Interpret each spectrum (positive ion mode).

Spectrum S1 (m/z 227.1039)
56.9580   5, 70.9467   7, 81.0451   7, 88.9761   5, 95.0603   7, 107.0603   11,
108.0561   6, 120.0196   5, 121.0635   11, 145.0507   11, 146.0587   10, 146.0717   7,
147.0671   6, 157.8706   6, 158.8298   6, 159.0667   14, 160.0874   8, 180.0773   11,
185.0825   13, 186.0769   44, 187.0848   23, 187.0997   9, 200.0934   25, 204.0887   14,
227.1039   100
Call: Tentative composition C11H11N6+. (p = 0.80). RT 2.9 min.
Peak formulas, by exact mass: 227.1039: C11H11N6+ (precursor) | 200.0934: C10H10N5+ (loss of HCN) | 187.0848: C9H9N5+• | 186.0769: C9H8N5+ (loss of C2H3N) | 185.0825: C10H9N4+ (loss of CH2N2) | 160.0874: C9H10N3+ (loss of C2HN3) | 159.0667: C8H7N4+ (loss of C3H4N2) | 147.0671: C7H7N4+ (loss of C4H4N2) | 146.0717: C8H8N3+ (loss of C3H3N3) | 146.0587: C7H6N4+• | 145.0507: C7H5N4+ (loss of C4H6N2) | 121.0635: C6H7N3+• | 108.0561: C5H6N3+ | 107.0603: C6H7N2+ | 95.0603: C5H7N2+ | 81.0451: C4H5N2+

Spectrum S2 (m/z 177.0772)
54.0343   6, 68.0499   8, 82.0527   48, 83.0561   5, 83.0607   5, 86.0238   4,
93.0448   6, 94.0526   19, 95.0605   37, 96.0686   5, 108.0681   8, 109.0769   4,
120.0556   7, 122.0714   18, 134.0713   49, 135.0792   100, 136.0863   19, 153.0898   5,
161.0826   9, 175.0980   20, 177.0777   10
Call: Tentative composition C8H9N4O+. (p = 0.85). RT 3.0 min.
Peak formulas, by exact mass: 177.0777: C8H9N4O+ (precursor) | 135.0792: C7H9N3+• | 134.0713: C7H8N3+ (loss of HNCO) | 122.0714: C6H8N3+ (loss of C2HNO) | 120.0556: C6H6N3+ (loss of C2H3NO) | 109.0769: C6H9N2+ (loss of C2N2O) | 95.0605: C5H7N2+ (loss of C3H2N2O) | 94.0526: C5H6N2+• | 93.0448: C5H5N2+ (loss of C3H4N2O) | 83.0607: C4H7N2+ (loss of C4H2N2O) | 68.0499: C4H6N+ | 54.0343: C3H4N+

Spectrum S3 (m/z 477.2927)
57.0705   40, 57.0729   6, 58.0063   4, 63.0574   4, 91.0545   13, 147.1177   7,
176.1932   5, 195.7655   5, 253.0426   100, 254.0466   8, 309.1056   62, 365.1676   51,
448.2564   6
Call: Tentative composition C28H43FO3P+. (p = 0.62). RT 3.1 min.
Peak formulas, by exact mass: 365.1676: C20H27FO3P+ | 309.1056: C16H19FO3P+ | 57.0705: C4H9+
Chance of each structure for C28H42FO3P [M+H]+: CC(C)(C)c1ccc(OP(=O)(F)Oc2ccc(C(C)(C)C)cc2C(C)(C)C)c(C(C)(C)C)c1: 31% | something else: 69%

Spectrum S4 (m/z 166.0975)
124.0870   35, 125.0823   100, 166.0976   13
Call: Tentative composition C8H12N3O+. This spectrum alone may not be enough to confirm it. RT 3.2 min.

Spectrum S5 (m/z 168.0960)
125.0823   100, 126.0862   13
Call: Likely formula C7H10N4O ([M+H]+, ion C7H11N4O+). Likely class: Organonitrogen compounds. What was isolated is the M+1 isotope of that ion. (p = 0.89). RT 3.3 min.

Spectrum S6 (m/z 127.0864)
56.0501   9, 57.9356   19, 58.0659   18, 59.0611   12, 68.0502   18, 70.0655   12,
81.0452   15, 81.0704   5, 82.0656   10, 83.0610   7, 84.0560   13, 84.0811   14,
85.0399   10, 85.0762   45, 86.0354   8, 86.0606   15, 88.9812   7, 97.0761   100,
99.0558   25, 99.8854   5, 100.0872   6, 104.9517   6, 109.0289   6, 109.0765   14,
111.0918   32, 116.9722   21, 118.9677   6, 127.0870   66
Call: Likely formula C6H10N2O ([M+H]+, ion C6H11N2O+). (p = 0.75). RT 3.3 min.
Peak formulas, by exact mass: 127.0870: C6H11N2O+ (precursor) | 109.0765: C6H9N2+ (loss of H2O) | 99.0558: C4H7N2O+ (loss of C2H4) | 97.0761: C5H9N2+ (loss of CH2O) | 86.0606: C4H8NO+ (loss of C2H3N) | 85.0762: C4H9N2+ (loss of C2H2O) | 85.0399: C3H5N2O+ (loss of C3H6) | 84.0811: C5H10N+ (loss of HNCO) | 83.0610: C4H7N2+ (loss of C2H4O) | 82.0656: C5H8N+ (loss of CH3NO) | 81.0452: C4H5N2+ (loss of C2H6O) | 70.0655: C4H8N+ (loss of C2H3NO) | 68.0502: C4H6N+ (loss of C2H5NO) | 59.0611: C2H7N2+ (loss of C4H4O) | 58.0659: C3H8N+ (loss of C3H3NO) | 56.0501: C3H6N+ (loss of C3H5NO)

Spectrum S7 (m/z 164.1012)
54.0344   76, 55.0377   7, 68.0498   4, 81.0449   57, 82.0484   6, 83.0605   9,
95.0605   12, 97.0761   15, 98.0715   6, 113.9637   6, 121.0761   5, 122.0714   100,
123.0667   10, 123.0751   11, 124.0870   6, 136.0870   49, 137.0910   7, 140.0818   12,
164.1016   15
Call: Likely formula C8H10N4 ([M+H]+, ion C8H11N4+). What was isolated is the M+1 isotope of that ion. (p = 0.88). RT 3.3 min.

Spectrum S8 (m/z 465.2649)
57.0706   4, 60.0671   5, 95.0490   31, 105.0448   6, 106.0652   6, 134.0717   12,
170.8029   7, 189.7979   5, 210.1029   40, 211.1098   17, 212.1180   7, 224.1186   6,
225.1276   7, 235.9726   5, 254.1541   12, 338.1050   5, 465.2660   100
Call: Formula candidates: C30H33N4O+, score 0.54. If right, neutral C30H32N4O, [M+H]+. Under C30H33N4O+: fragments: 254.1541 C17H20NO+, 225.1276 C16H17O+, 224.1186 C14H14N3+, 212.1180 C13H14N3+, 210.1029 C13H12N3+, 134.0717 C7H8N3+, 106.0652 C7H8N+, 105.0448 C6H5N2+, 95.0490 C6H7O+, 57.0706 C4H9+. RT 3.5 min.

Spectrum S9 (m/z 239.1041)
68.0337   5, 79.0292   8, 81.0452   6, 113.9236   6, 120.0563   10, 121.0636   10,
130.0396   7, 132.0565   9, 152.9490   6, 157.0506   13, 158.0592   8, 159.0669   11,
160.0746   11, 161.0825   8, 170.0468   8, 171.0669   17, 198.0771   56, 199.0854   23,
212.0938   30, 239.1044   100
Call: Tentative composition C12H11N6+. (p = 0.79). RT 3.9 min.
Peak formulas, by exact mass: 239.1044: C12H11N6+ (precursor) | 212.0938: C11H10N5+ (loss of HCN) | 199.0854: C10H9N5+• | 198.0771: C10H8N5+ (loss of C2H3N) | 171.0669: C9H7N4+ (loss of C3H4N2) | 161.0825: C8H9N4+ (loss of C4H2N2) | 160.0746: C8H8N4+• | 159.0669: C8H7N4+ (loss of C4H4N2) | 158.0592: C8H6N4+• | 157.0506: C8H5N4+ (loss of C4H6N2) | 132.0565: C7H6N3+ | 130.0396: C7H4N3+ | 121.0636: C6H7N3+• | 120.0563: C6H6N3+ | 81.0452: C4H5N2+ | 79.0292: C4H3N2+

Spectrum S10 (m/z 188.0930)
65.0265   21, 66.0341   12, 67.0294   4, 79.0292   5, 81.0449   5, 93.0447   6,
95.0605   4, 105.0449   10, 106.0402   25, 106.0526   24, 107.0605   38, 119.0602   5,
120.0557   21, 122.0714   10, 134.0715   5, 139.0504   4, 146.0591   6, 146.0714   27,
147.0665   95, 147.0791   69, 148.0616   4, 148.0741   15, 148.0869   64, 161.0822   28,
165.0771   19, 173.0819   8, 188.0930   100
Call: Tentative composition C9H10N5+. (p = 0.63). RT 4.3 min.
Peak formulas, by exact mass: 188.0930: C9H10N5+ (precursor) | 161.0822: C8H9N4+ (loss of HCN) | 148.0869: C8H10N3+ (loss of CN2) | 148.0741: C7H8N4+• | 148.0616: C6H6N5+ (loss of C3H4) | 147.0791: C8H9N3+• | 147.0665: C7H7N4+ (loss of C2H3N) | 146.0714: C8H8N3+ (loss of CH2N2) | 134.0715: C7H8N3+ (loss of C2H2N2) | 122.0714: C6H8N3+ (loss of C3H2N2) | 120.0557: C6H6N3+ (loss of C3H4N2) | 119.0602: C7H7N2+ (loss of C2H3N3) | 107.0605: C6H7N2+ (loss of C3H3N3) | 106.0526: C6H6N2+• | 106.0402: C5H4N3+ (loss of C4H6N2) | 105.0449: C6H5N2+ (loss of C3H5N3) | 95.0605: C5H7N2+ (loss of C4H3N3) | 93.0447: C5H5N2+ (loss of C4H5N3) | 81.0449: C4H5N2+ | 79.0292: C4H3N2+ | 66.0341: C4H4N+ | 65.0265: C4H3N+•

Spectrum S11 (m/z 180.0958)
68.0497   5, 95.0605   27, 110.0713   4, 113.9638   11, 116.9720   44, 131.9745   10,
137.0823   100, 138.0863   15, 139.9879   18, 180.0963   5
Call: Likely formula C8H10N4O ([M+H]+, ion C8H11N4O+). What was isolated is the M+1 isotope of that ion. (p = 0.71). RT 4.5 min.

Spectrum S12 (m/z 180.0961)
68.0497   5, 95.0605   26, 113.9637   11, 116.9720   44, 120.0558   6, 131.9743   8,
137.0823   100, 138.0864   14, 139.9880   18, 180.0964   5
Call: Likely formula C8H10N4O ([M+H]+, ion C8H11N4O+). What was isolated is the M+1 isotope of that ion. (p = 0.85). RT 5.2 min.

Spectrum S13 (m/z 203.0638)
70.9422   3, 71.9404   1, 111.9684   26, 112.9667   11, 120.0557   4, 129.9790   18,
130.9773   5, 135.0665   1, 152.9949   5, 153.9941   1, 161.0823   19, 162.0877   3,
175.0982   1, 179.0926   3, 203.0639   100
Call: Unassigned. RT 5.8 min.

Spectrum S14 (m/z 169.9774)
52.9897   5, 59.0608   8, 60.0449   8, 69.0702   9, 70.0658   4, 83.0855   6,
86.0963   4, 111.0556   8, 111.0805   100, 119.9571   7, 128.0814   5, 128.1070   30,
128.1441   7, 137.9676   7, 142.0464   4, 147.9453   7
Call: No annotation. RT 5.9 min.

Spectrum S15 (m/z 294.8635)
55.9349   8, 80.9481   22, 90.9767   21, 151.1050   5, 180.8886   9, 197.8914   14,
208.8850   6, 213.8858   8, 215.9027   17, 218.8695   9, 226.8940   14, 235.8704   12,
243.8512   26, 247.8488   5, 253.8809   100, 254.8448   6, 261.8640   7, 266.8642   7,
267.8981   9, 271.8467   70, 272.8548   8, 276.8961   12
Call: Likely inorganic or metal-containing ion. (p = 0.80). RT 6.0 min.

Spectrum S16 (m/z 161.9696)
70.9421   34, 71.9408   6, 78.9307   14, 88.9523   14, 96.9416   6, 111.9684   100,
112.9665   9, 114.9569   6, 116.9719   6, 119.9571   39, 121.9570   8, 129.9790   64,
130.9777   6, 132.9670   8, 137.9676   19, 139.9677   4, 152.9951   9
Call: Likely inorganic or metal-containing ion. (p = 0.80). RT 6.1 min.

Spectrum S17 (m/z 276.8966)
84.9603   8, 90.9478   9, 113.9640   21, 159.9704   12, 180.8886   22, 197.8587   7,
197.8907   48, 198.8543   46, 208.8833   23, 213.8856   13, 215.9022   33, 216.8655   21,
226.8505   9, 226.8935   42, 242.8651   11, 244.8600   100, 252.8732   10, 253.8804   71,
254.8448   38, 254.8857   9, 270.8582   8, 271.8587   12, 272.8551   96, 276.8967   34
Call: Likely inorganic or metal-containing ion. (p = 0.80). RT 6.1 min.

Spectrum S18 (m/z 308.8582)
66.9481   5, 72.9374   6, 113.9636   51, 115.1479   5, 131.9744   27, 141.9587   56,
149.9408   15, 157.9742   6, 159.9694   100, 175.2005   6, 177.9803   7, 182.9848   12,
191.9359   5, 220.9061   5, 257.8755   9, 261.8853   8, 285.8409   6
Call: Likely inorganic or metal-containing ion. (p = 0.80). RT 6.1 min.

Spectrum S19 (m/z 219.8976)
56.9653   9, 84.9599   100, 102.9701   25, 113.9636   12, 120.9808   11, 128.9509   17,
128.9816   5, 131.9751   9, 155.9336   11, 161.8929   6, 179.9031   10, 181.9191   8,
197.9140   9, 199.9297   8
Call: Likely inorganic or metal-containing ion. (p = 0.80). RT 6.3 min.

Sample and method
Instrument: Q Exactive
Sample: run type: blank
Project: Cheese culture extracts 20190516
